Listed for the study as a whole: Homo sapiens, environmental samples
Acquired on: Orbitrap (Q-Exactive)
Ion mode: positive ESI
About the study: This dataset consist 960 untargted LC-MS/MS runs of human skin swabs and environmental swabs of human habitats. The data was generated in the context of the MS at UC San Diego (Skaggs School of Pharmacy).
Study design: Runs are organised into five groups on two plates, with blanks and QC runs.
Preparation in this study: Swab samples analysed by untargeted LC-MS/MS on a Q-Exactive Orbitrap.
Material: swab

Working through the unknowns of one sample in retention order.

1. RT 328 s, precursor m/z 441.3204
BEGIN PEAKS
89.0602/1.00,
121.0649/0.90 <C8H9O+>,
133.0859/0.62,
165.0909/0.53 <C10H13O2+>,
315.1797/0.36 <C16H27O6+>,
85.1017/0.30 <C6H13+>,
209.1170/0.19 <C12H17O3+>,
247.2053/0.18 <C17H27O+>,
291.2314/0.16 <C19H31O2+>,
93.0703/0.12 <C7H9+>,
147.0803/0.11 <C10H11O+>,
122.0682/0.09,
177.1123/0.09,
316.1833/0.08,
166.0943/0.07,
90.0635/0.05,
87.0446/0.05 <C4H7O2+>,
91.0546/0.04 <C7H7+>,
134.0892/0.04,
248.2086/0.04,
227.1275/0.04 <C12H19O4+>,
292.2347/0.04,
271.1534/0.03,
149.0961/0.03,
210.1205/0.03,
135.0804/0.03,
119.0493/0.03,
163.1118/0.02,
95.0495/0.02,
119.0857/0.02,
86.1050/0.02,
441.3198/0.02 <C25H45O6+ precursor>,
148.0832/0.02,
103.0547/0.02,
107.0857/0.01,
191.1062/0.01
END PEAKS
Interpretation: Tentatively CCCCCCCCCc1ccc(OCCOCCOCCOCCOCCO)cc1 or a related isomer (C25H44O6, [M+H]+). Likely class: Benzene and substituted derivatives.
Candidates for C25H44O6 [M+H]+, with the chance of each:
  CCCCCCC(C)(C)c1ccc(OCCOCCOCCOCCOCCO)cc1, p=0.23
  CCCCCCCCCc1ccc(OCCOCCOCCOCCOCCO)cc1, p=0.22
  not listed, p=0.55

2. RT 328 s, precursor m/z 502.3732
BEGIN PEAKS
89.0602/1.00,
133.0859/0.68,
121.0649/0.46 <C8H9O+>,
359.2058/0.45 <C18H31O7+>,
165.0909/0.40 <C10H13O2+>,
291.2314/0.31,
485.3467/0.23 <C27H49O7+>,
85.1017/0.23 <C6H13+>,
247.2052/0.22 <C17H27O+>,
177.1120/0.19,
209.1170/0.15 <C12H17O3+>,
360.2093/0.11,
147.0803/0.11 <C10H11O+>,
486.3503/0.09,
292.2348/0.08,
87.0445/0.08 <C4H7O2+>,
271.1534/0.05 <C14H23O5+>,
93.0703/0.05 <C7H9+>,
122.0681/0.05,
248.2088/0.05,
149.0959/0.05 <C10H13O+>,
166.0942/0.04,
134.0891/0.04,
90.0635/0.04,
335.2570/0.04,
315.1796/0.04,
163.1117/0.04,
135.0804/0.03,
210.1204/0.02,
191.1064/0.02,
253.1431/0.02,
221.1370/0.02,
167.1071/0.02,
91.0545/0.02,
119.0492/0.02,
86.1049/0.02
END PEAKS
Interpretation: Tentatively CCCCCCCCCc1ccc(OCCOCCOCCOCCOCCOCCO)cc1 or a related isomer (C27H48O7, [M+NH4]+). Likely class: Benzene and substituted derivatives.
Candidates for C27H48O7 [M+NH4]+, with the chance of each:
  CCCCCCC(C)(C)c1ccc(OCCOCCOCCOCCOCCOCCO)cc1, p=0.21
  CCCCCCCCCc1ccc(OCCOCCOCCOCCOCCOCCO)cc1, p=0.14
  not listed, p=0.65

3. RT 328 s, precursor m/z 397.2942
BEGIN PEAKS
121.0649/1.00 <C8H9O+>,
89.0602/0.72,
271.1536/0.58 <C14H23O5+>,
165.0909/0.55 <C10H13O2+>,
133.0859/0.33,
85.1017/0.31 <C6H13+>,
209.1169/0.14 <C12H17O3+>,
93.0703/0.13 <C7H9+>,
272.1569/0.11,
122.0682/0.10,
147.0803/0.08 <C10H11O+>,
166.0942/0.07,
247.2053/0.07 <C17H27O+>,
177.1121/0.07,
291.2312/0.06 <C19H31O2+>,
183.1014/0.05 <C10H15O3+>,
91.0546/0.04,
227.1272/0.03,
95.0496/0.03,
90.0635/0.03,
119.0493/0.03,
210.1203/0.02,
86.1050/0.02,
134.0891/0.02,
149.0960/0.02,
87.0445/0.02,
103.0546/0.02,
135.0806/0.02,
248.2090/0.02,
77.0388/0.02,
127.1479/0.02,
163.1114/0.01,
139.0751/0.01,
292.2341/0.01,
119.0857/0.01,
94.0739/0.01
END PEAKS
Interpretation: Tentatively nonoxynol 4, CCCCCCCCCc1ccc(OCCOCCOCCOCCO)cc1 or a related isomer (C23H40O5, [M+H]+).
Candidates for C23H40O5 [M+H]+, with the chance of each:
  CCCCCCC(C)(C)c1ccc(OCCOCCOCCOCCO)cc1, p=0.25
  nonoxynol 4, CCCCCCCCCc1ccc(OCCOCCOCCOCCO)cc1, p=0.19
  not listed, p=0.56

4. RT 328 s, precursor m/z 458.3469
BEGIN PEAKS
89.0602/1.00,
315.1798/0.93 <C16H27O6+>,
121.0649/0.82 <C8H9O+>,
133.0859/0.71,
165.0909/0.55 <C10H13O2+>,
85.1017/0.29 <C6H13+>,
441.3204/0.22 <C25H45O6+>,
209.1169/0.21 <C12H17O3+>,
291.2314/0.20,
247.2054/0.19 <C17H27O+>,
316.1833/0.19,
177.1122/0.12,
147.0804/0.11 <C10H11O+>,
442.3239/0.09,
93.0703/0.08 <C7H9+>,
122.0683/0.07,
227.1274/0.07 <C12H19O4+>,
166.0941/0.06,
134.0892/0.06,
292.2347/0.05,
90.0634/0.04,
87.0445/0.04 <C4H7O2+>,
271.1534/0.04 <C14H23O5+>,
248.2088/0.04,
210.1205/0.03,
91.0546/0.03,
163.1116/0.03,
149.0959/0.03,
119.0495/0.03,
135.0804/0.03,
101.0601/0.02,
317.1862/0.02,
335.2578/0.02,
86.1051/0.02,
127.1478/0.02,
119.0858/0.02
END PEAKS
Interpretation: Tentatively CCCCCCCCCc1ccc(OCCOCCOCCOCCOCCO)cc1 or a related isomer (C25H44O6, [M+NH4]+). Likely class: Benzene and substituted derivatives.
Candidates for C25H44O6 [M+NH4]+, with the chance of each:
  CCCCCCC(C)(C)c1ccc(OCCOCCOCCOCCOCCO)cc1, p=0.28
  CCCCCCCCCc1ccc(OCCOCCOCCOCCOCCO)cc1, p=0.14
  not listed, p=0.58

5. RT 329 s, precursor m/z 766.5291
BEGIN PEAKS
89.0602/1.00 <C4H9O2+>,
133.0860/0.69,
87.0446/0.28 <C4H7O2+>,
291.2315/0.24 <C19H31O2+>,
177.1121/0.20,
247.2054/0.18 <C17H27O+>,
85.1017/0.17 <C6H13+>,
121.0649/0.16 <C8H9O+>,
131.0704/0.11 <C6H11O3+>,
147.0804/0.10 <C10H11O+>,
149.0961/0.08 <C10H13O+>,
165.0909/0.08 <C10H13O2+>,
117.0912/0.07 <C6H13O2+>,
175.0968/0.07 <C8H15O4+>,
135.0806/0.06 <C9H11O+>,
766.5229/0.06,
101.0601/0.06 <C5H9O2+>,
292.2347/0.05,
90.0635/0.05,
134.0892/0.05,
335.2576/0.04 <C21H35O3+>,
163.1117/0.04,
248.2090/0.04,
221.1376/0.03,
749.5050/0.03,
83.0861/0.03,
447.3470/0.03,
273.2206/0.03,
191.1066/0.03,
193.1225/0.03,
115.0756/0.03,
93.0704/0.02,
209.1168/0.02,
119.0858/0.02,
91.0546/0.02,
211.1327/0.02
END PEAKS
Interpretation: Tentatively CCCCCCCCCc1ccc(OCCOCCOCCOCCOCCOCCOCCOCCOCCOCCOCCOCCO)cc1 or a related isomer (C39H72O13, [M+NH4]+).
Candidates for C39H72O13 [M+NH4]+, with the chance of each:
  CCCCCCCCCc1ccc(OCCOCCOCCOCCOCCOCCOCCOCCOCCOCCOCCOCCO)cc1, p=0.33
  CCCCCCC(C)(C)c1ccc(OCCOCCOCCOCCOCCOCCOCCOCCOCCOCCOCCOCCO)cc1, p=0.04
  not listed, p=0.63

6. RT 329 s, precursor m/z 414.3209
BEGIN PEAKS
271.1538/1.00 <C14H23O5+>,
121.0650/0.73 <C8H9O+>,
89.0602/0.61,
165.0910/0.48 <C10H13O2+>,
133.0860/0.33,
85.1017/0.25 <C6H13+>,
272.1571/0.19,
209.1171/0.12 <C12H17O3+>,
93.0703/0.08 <C7H9+>,
397.2950/0.08 <C23H41O5+>,
177.1121/0.08,
122.0683/0.07,
147.0804/0.06 <C10H11O+>,
247.2054/0.06,
166.0943/0.06,
291.2317/0.06,
183.1017/0.05 <C10H15O3+>,
227.1274/0.03,
90.0635/0.03,
87.0445/0.03,
398.2979/0.03,
95.0496/0.02,
134.0893/0.02,
86.1050/0.02,
91.0547/0.02,
210.1205/0.02,
273.1588/0.02,
149.0961/0.01,
95.0860/0.01,
292.2347/0.01,
119.0493/0.01,
127.1484/0.01,
254.2479/0.01,
163.1118/0.01,
135.0802/0.01,
81.0705/0.01
END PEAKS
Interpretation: Likely formula C23H40O5 ([M+NH4]+, ion C23H44NO5+).
Candidates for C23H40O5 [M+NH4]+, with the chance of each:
  CCCCCCC(C)(C)c1ccc(OCCOCCOCCOCCO)cc1, p=0.30
  not listed, p=0.70

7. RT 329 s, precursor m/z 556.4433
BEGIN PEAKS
89.0602/1.00 <C4H9O2+>,
133.0859/0.70,
371.2271/0.26 <C16H35O9+>,
177.1120/0.22,
87.0446/0.07 <C4H7O2+>,
372.2306/0.05,
134.0892/0.05,
90.0634/0.05,
117.0912/0.04 <C6H13O2+>,
85.1017/0.04,
283.1748/0.04,
221.1380/0.03,
327.2009/0.03,
131.0704/0.03,
101.0600/0.02,
178.1152/0.02,
105.0701/0.02,
239.1486/0.02,
103.0394/0.02,
107.0706/0.02,
145.0494/0.02,
121.0649/0.01,
83.0860/0.01,
447.3465/0.01,
175.0963/0.01,
556.4423/0.01 <C28H62NO9+ precursor>
END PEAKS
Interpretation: [M+NH4]+ of C28H58O9; probably Octaethylene glycol monododecyl ether, CCCCCCCCCCCCOCCOCCOCCOCCOCCOCCOCCOCCO or a near isomer.
Candidates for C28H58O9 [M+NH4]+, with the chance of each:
  Octaethylene glycol monododecyl ether, CCCCCCCCCCCCOCCOCCOCCOCCOCCOCCOCCOCCO, p=0.73
  not listed, p=0.27

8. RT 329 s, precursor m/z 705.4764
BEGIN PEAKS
89.0602/1.00 <C4H9O2+>,
133.0860/0.62,
87.0446/0.30 <C4H7O2+>,
121.0649/0.25 <C8H9O+>,
291.2315/0.20 <C19H31O2+>,
85.1017/0.18 <C6H13+>,
247.2054/0.17 <C17H27O+>,
177.1122/0.15,
165.0909/0.12 <C10H13O2+>,
117.0912/0.12 <C6H13O2+>,
147.0803/0.11 <C10H11O+>,
227.1264/0.10,
131.0703/0.10 <C6H11O3+>,
149.0961/0.09 <C10H13O+>,
135.0805/0.07 <C9H11O+>,
103.0393/0.06 <C4H7O3+>,
292.2344/0.05,
163.1117/0.05 <C11H15O+>,
90.0635/0.05,
134.0894/0.05,
175.0965/0.04 <C8H15O4+>,
115.0755/0.04 <C6H11O2+>,
93.0703/0.04,
117.0548/0.04,
209.1167/0.04,
91.0547/0.04,
83.0860/0.03,
101.0600/0.03,
248.2088/0.03,
191.1064/0.03,
193.1225/0.03,
119.0857/0.03,
273.2213/0.03,
175.1329/0.03,
447.3452/0.02,
107.0858/0.02
END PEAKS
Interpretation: Tentatively CCCCCCCCCc1ccc(OCCOCCOCCOCCOCCOCCOCCOCCOCCOCCOCCO)cc1 or a related isomer (C37H68O12, [M+H]+). Likely class: Phenol ethers.
Candidates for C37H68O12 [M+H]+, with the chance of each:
  CCCCCCCCCc1ccc(OCCOCCOCCOCCOCCOCCOCCOCCOCCOCCOCCO)cc1, p=0.38
  CCCCCCC(C)(C)c1ccc(OCCOCCOCCOCCOCCOCCOCCOCCOCCOCCOCCO)cc1, p=0.04
  CCC(C)CCC(CC)c1ccc(OCCOCCOCCOCCOCCOCCOCCOCCOCCOCCOCCO)cc1, p=0.03
  not listed, p=0.55

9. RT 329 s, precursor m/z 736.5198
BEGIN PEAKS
89.0602/1.00 <C4H9O2+>,
133.0859/0.71,
87.0446/0.28 <C4H7O2+>,
305.2470/0.25 <C20H33O2+>,
85.1017/0.23 <C6H13+>,
177.1121/0.21,
261.2210/0.20 <C18H29O+>,
121.0649/0.14 <C8H9O+>,
147.0803/0.11 <C10H11O+>,
131.0703/0.10 <C6H11O3+>,
165.0909/0.09 <C10H13O2+>,
306.2505/0.07,
117.0911/0.06 <C6H13O2+>,
175.0967/0.06 <C8H15O4+>,
736.5201/0.06 <C38H74NO12+ precursor>,
103.0393/0.06 <C4H7O3+>,
719.4957/0.05 <C38H71O12+>,
90.0635/0.05,
134.0893/0.05,
149.0960/0.05 <C10H13O+>,
83.0861/0.05 <C6H11+>,
262.2244/0.05,
349.2735/0.05 <C22H37O3+>,
163.1116/0.04 <C11H15O+>,
135.0804/0.04 <C9H11O+>,
221.1375/0.04,
209.1170/0.04,
101.0601/0.04,
191.1062/0.04,
287.2363/0.04,
93.0703/0.02,
720.4996/0.02,
211.1327/0.02,
447.3448/0.02,
255.1594/0.02,
119.0858/0.02
END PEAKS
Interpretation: Likely formula C38H70O12 ([M+NH4]+, ion C38H74NO12+). Likely class: Phenol ethers.
Candidates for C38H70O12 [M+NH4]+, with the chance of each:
  CCCCCCCCCCc1ccc(OCCOCCOCCOCCOCCOCCOCCOCCOCCOCCOCCO)cc1 (in silico), p=0.12
  not listed, p=0.88

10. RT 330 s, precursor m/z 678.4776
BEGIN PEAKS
89.0602/1.00 <C4H9O2+>,
133.0860/0.70,
291.2315/0.27 <C19H31O2+>,
87.0446/0.21 <C4H7O2+>,
177.1122/0.21,
247.2055/0.18 <C17H27O+>,
121.0649/0.18 <C8H9O+>,
85.1017/0.17 <C6H13+>,
147.0804/0.10 <C10H11O+>,
131.0704/0.10 <C6H11O3+>,
165.0910/0.09 <C10H13O2+>,
149.0961/0.08 <C10H13O+>,
135.0805/0.07 <C9H11O+>,
661.4520/0.06 <C35H65O11+>,
292.2350/0.06,
117.0912/0.06 <C6H13O2+>,
175.0965/0.05 <C8H15O4+>,
335.2576/0.05 <C21H35O3+>,
134.0893/0.05,
90.0636/0.05,
163.1116/0.05 <C11H15O+>,
184.0732/0.05,
209.1167/0.04,
678.4817/0.04 <C35H68NO11+ precursor>,
101.0602/0.03,
221.1382/0.03,
662.4556/0.03,
248.2086/0.03,
273.2213/0.03,
191.1066/0.03,
93.0703/0.03,
535.3093/0.02,
91.0548/0.02,
178.1157/0.02,
235.1328/0.02,
83.0860/0.02
END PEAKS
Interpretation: Tentatively CCCCCCCCCc1ccc(OCCOCCOCCOCCOCCOCCOCCOCCOCCOCCO)cc1 or a related isomer (C35H64O11, [M+NH4]+). Likely class: Phenol ethers.
Candidates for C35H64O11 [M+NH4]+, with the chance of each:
  CCCCCCCCCc1ccc(OCCOCCOCCOCCOCCOCCOCCOCCOCCOCCO)cc1, p=0.18
  CCCCCCC(C)(C)c1ccc(OCCOCCOCCOCCOCCOCCOCCOCCOCCOCCO)cc1, p=0.14
  CC(C)CC(C)CC(C)c1ccc(OCCOCCOCCOCCOCCOCCOCCOCCOCCOCCO)cc1, p=0.06
  not listed, p=0.62

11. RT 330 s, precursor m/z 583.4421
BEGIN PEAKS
89.0602/1.00 <C4H9O2+>,
133.0860/0.48,
85.1017/0.15 <C6H13+>,
177.1121/0.12,
117.0912/0.11 <C6H13O2+>,
87.0446/0.09 <C4H7O2+>,
90.0635/0.04,
101.0601/0.04,
97.1016/0.03,
134.0893/0.03,
83.0861/0.03,
131.0703/0.03,
99.1172/0.02,
257.2472/0.02,
115.0756/0.02,
111.1172/0.02,
103.0395/0.02,
169.1951/0.02,
221.1380/0.02,
447.3466/0.01,
241.2167/0.01,
107.0708/0.01,
175.1328/0.01,
255.2319/0.01,
175.0963/0.01,
113.1328/0.01,
371.2269/0.01,
178.1151/0.01,
86.1051/0.01,
81.0705/0.01,
91.0759/0.01
END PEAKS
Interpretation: [M+H]+ of C30H62O10; probably Polidocanol, CCCCCCCCCCCCOCCOCCOCCOCCOCCOCCOCCOCCOCCO or a near isomer. Likely class: Organooxygen compounds.
Candidates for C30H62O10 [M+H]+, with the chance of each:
  Polidocanol, CCCCCCCCCCCCOCCOCCOCCOCCOCCOCCOCCOCCOCCO, p=0.83
  not listed, p=0.17

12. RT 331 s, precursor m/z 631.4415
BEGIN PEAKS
89.0602/1.00 <C4H9O2+>,
133.0860/0.64,
87.0446/0.25 <C4H7O2+>,
85.1017/0.25 <C6H13+>,
305.2472/0.23,
121.0650/0.22 <C8H9O+>,
261.2210/0.19,
177.1122/0.15,
165.0910/0.13 <C10H13O2+>,
131.0704/0.13 <C6H11O3+>,
117.0912/0.12 <C6H13O2+>,
147.0804/0.10 <C10H11O+>,
101.0601/0.08 <C5H9O2+>,
306.2506/0.06,
103.0394/0.05 <C4H7O3+>,
209.1170/0.05 <C12H17O3+>,
115.0756/0.05 <C6H11O2+>,
149.0961/0.05 <C10H13O+>,
90.0635/0.05,
134.0892/0.04,
163.1114/0.04 <C11H15O+>,
262.2244/0.04,
83.0861/0.04,
135.0806/0.03,
93.0703/0.03,
175.0964/0.03,
175.1330/0.03,
287.2362/0.03,
191.1065/0.03,
221.1374/0.03,
447.3476/0.03,
91.0546/0.02,
122.0682/0.02,
173.0808/0.02,
193.1221/0.02,
119.0858/0.02
END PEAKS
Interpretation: Best ion formula, uncertain: C32H64NaO10+. Another ion of the same compound would help confirm this.

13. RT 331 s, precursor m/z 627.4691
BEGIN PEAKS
89.0602/1.00 <C4H9O2+>,
133.0860/0.52,
117.0912/0.20 <C6H13O2+>,
85.1017/0.16 <C6H13+>,
87.0446/0.15 <C4H7O2+>,
177.1121/0.14,
101.0601/0.09 <C5H9O2+>,
131.0704/0.06 <C6H11O3+>,
83.0861/0.05 <C6H11+>,
103.0393/0.05 <C4H7O3+>,
90.0635/0.05,
115.0756/0.04 <C6H11O2+>,
175.1328/0.04 <C9H19O3+>,
97.1016/0.04 <C7H13+>,
134.0894/0.04,
255.2318/0.03,
447.3468/0.03,
95.0860/0.03,
257.2470/0.03,
81.0705/0.03,
101.0965/0.02,
111.1171/0.02,
99.0808/0.02,
99.1172/0.02,
221.1381/0.02,
241.2162/0.02,
109.1016/0.02,
97.0653/0.02,
169.1950/0.02,
175.0964/0.02,
107.0708/0.02,
143.1176/0.01,
233.1743/0.01,
178.1156/0.01,
107.0857/0.01,
125.0963/0.01
END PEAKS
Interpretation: Tentatively CCCCCCCCCCCCOCCOCCOCCOCCOCCOCCOCCOCCOCCOCCO or a related isomer (C32H66O11, [M+H]+). Likely class: Organooxygen compounds.
Candidates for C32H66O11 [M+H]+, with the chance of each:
  CCCCCCCCCCCCOCCOCCOCCOCCOCCOCCOCCOCCOCCOCCO, p=0.55
  not listed, p=0.45

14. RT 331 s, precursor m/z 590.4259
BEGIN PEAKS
89.0602/1.00,
133.0860/0.71,
291.2315/0.28 <C19H31O2+>,
121.0649/0.25 <C8H9O+>,
177.1121/0.20,
247.2054/0.18 <C17H27O+>,
87.0446/0.18 <C4H7O2+>,
85.1017/0.17 <C6H13+>,
165.0909/0.17 <C10H13O2+>,
573.3994/0.13 <C31H57O9+>,
147.0804/0.11 <C10H11O+>,
117.0912/0.09 <C6H13O2+>,
149.0961/0.08 <C10H13O+>,
101.0601/0.07 <C5H9O2+>,
447.2585/0.07 <C22H39O9+>,
292.2349/0.07,
135.0805/0.07 <C9H11O+>,
209.1169/0.06 <C12H17O3+>,
335.2578/0.06,
131.0704/0.06 <C6H11O3+>,
574.4033/0.05,
134.0894/0.05,
90.0635/0.05,
115.0756/0.04 <C6H11O2+>,
590.4284/0.04 <C31H60NO9+ precursor>,
248.2088/0.04,
163.1116/0.04,
221.1379/0.04,
175.1329/0.03,
191.1064/0.03,
93.0703/0.03,
175.0965/0.03,
122.0685/0.03,
166.0945/0.03,
273.2215/0.02,
91.0547/0.02
END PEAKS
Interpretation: Tentatively CCCCCCCCCc1ccc(OCCOCCOCCOCCOCCOCCOCCOCCO)cc1 or a related isomer (C31H56O9, [M+NH4]+). Likely class: Phenol ethers.
Candidates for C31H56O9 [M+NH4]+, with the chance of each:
  CCCCCCCCCc1ccc(OCCOCCOCCOCCOCCOCCOCCOCCO)cc1, p=0.30
  CCCCCCC(C)(C)c1ccc(OCCOCCOCCOCCOCCOCCOCCOCCO)cc1, p=0.20
  not listed, p=0.50

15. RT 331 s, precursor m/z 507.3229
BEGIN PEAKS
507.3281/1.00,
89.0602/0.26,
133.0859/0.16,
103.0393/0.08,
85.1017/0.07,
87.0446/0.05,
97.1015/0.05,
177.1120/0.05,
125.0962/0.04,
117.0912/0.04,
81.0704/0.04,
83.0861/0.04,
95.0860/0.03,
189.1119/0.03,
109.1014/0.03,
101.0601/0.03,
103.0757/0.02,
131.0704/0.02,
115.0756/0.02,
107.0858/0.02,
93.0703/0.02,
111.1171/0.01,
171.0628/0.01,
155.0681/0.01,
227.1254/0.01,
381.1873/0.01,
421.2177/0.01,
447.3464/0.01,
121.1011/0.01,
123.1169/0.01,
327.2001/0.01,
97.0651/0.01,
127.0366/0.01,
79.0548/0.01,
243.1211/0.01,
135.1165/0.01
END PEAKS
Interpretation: Fragments with one fitting formula: 111.1171 C8H15+, 109.1014 C8H13+, 107.0858 C8H11+, 103.0393 C4H7O3+, 101.0601 C5H9O2+, 97.1015 C7H13+, 95.0860 C7H11+, 93.0703 C7H9+, 89.0602 C4H9O2+, 87.0446 C4H7O2+, 85.1017 C6H13+, 83.0861 C6H11+, 81.0704 C6H9+.
